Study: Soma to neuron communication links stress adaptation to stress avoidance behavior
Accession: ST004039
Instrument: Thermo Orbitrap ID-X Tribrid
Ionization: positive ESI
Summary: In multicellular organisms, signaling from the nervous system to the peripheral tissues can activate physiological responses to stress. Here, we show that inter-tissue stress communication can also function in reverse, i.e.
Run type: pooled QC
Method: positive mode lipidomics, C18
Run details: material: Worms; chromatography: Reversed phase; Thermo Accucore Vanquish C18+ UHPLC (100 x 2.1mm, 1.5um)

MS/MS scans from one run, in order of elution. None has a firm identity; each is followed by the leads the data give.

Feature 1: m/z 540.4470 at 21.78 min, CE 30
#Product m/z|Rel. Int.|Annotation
89.060|1000|
133.085|916|
177.111|141|
256.265|127|
327.200|296|C14H31O8+
337.149|120|
ID: Tentatively CCCCCCCCCCCCCCOCCOCCOCCOCCOCCOCCOCCO or a related isomer (C28H58O8, [M+NH4]+). Class: Organooxygen compounds. Estimated probability 0.60.
Structure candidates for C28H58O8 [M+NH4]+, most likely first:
  CCCCCCCCCCCCCCOCCOCCOCCOCCOCCOCCOCCO (0.60)
  other (0.40)

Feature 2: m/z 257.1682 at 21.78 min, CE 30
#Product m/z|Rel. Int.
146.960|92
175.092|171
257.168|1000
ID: Ion formula C13H25N2OS+; adduct and structure open. A better scan would help confirm this.

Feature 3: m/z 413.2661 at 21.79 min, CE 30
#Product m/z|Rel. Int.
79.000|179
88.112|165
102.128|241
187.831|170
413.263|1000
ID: Best ion formula, uncertain: C24H38NaO4+. A better scan would help confirm this.

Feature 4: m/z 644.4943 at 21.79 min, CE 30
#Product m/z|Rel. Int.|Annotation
89.059|1000|C4H9O2+
133.085|892|C6H13O3+
177.113|379|C8H17O4+
221.250|168|
393.750|155|
ID: Tentatively CCCCCCCCCCCCOCCOCCOCCOCCOCCOCCOCCOCCOCCOCCO or a related isomer (C32H66O11, [M+NH4]+). Class: Organooxygen compounds. Estimated probability 0.52.
Structure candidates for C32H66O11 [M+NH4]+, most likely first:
  CCCCCCCCCCCCOCCOCCOCCOCCOCCOCCOCCOCCOCCOCCO (0.52)
  CCCCCCOCCOCCOCCOCCOCCOCCOCCOCCOCCOCCOCCCCCC (0.10)
  other (0.38)

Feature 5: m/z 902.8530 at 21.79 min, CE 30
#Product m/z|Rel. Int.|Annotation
95.085|275|C7H11+
97.101|146|C7H13+
109.101|189|C8H13+
121.101|205|C9H13+
123.116|104|C9H15+
149.132|96|C11H17+
250.878|97|
265.022|84|
265.253|131|C18H33O+
353.310|107|
589.519|697|C38H69O4+
603.535|1000|C39H71O4+
604.541|120|
617.551|720|
ID: Best ion formula, uncertain: C58H112NO5+. The spectrum may be mixed.

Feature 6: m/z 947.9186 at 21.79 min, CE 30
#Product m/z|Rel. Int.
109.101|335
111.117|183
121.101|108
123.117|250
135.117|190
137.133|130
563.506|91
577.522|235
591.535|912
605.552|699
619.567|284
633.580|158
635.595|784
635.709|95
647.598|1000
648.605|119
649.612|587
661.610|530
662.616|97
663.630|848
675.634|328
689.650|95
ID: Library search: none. No confident formula. Low-mass fragments fit 123.117 C9H15+, 121.101 C9H13+, 111.117 C8H15+, 109.101 C8H13+. The spectrum may be mixed.

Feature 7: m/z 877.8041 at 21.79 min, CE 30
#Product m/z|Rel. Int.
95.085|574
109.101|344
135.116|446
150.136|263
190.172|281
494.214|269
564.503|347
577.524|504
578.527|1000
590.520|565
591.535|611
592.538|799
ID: Ion formula C55H106NO6+; adduct and structure open. The selected precursor is its M+1 isotope peak.

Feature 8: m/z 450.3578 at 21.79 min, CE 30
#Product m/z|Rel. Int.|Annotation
60.081|1000|C3H10N+
88.112|618|C5H14N+
100.881|495|
240.801|466|
278.148|462|
ID: Best ion formula, uncertain: C27H48NO4+. A better scan would help confirm this. Estimated probability 0.83.

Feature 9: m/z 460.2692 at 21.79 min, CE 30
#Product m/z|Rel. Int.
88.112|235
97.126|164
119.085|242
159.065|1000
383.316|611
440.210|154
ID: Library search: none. No confident formula. Low-mass fragments fit 159.065 C7H11O4+, 119.085 C9H11+, 88.112 C5H14N+. The spectrum may be mixed.

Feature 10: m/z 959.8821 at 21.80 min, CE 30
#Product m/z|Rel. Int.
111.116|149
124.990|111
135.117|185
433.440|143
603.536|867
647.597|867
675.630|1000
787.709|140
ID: Best ion formula, uncertain: C61H116NO6+. The selected precursor is its M+1 isotope peak.

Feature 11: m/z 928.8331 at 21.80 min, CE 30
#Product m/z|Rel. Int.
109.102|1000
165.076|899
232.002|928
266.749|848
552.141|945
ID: Best ion formula, uncertain: C59H110NO6+. A better scan would help confirm this.

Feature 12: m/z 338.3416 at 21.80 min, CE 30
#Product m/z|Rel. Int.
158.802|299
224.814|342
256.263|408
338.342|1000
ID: Best ion formula, uncertain: C22H44NO+.

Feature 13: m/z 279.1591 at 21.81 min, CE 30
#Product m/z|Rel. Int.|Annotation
56.017|37|
149.023|1000|C8H5O3+
157.160|39|
ID: Best ion formula, uncertain: C16H23O4+. Class: Benzene and substituted derivatives. Estimated probability 0.89.
Structure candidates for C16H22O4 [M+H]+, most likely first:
  Dibutyl phthalate, CCCCOC(=O)c1ccccc1C(=O)OCCCC (0.26)
  Octyl hydrogen phthalate, CCCCCCCCOC(=O)c1ccccc1C(=O)O (0.04)
  Diisobutyl phthalate, CC(C)COC(=O)c1ccccc1C(=O)OCC(C)C (0.04)
  other (0.66)

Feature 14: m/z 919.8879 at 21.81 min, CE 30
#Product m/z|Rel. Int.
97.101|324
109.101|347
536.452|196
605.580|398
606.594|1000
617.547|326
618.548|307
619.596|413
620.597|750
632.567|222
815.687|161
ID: Ion formula C59H116NO5+; adduct and structure open. Class: Glycerolipids. The selected precursor is its M+1 isotope peak. Estimated probability 0.93.

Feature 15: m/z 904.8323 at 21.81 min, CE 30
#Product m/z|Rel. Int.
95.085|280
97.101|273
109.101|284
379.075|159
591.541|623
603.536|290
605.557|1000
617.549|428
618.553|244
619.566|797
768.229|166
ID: Ion formula C57H110NO6+; adduct and structure open. The spectrum may be mixed.
